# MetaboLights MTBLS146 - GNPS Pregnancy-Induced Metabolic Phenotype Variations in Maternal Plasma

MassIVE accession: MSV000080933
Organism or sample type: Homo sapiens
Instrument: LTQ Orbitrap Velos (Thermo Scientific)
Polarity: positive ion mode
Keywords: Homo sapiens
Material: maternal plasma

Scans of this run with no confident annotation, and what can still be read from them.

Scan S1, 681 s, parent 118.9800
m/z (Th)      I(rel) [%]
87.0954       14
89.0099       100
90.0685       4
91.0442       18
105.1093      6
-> Likely inorganic or metal-containing ion. A better scan would help confirm this.

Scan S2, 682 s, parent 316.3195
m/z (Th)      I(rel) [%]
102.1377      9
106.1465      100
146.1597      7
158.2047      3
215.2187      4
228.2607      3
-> Best ion formula, uncertain: C19H42NO2+. A better scan would help confirm this. Some main peaks are unassigned, so the spectrum may be mixed.

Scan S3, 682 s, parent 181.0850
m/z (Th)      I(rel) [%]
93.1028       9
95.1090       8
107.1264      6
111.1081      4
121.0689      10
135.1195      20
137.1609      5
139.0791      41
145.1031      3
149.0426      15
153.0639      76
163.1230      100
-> Best ion formula, uncertain: C10H13O3+. A better scan would help confirm this. Some main peaks are unassigned, so the spectrum may be mixed.
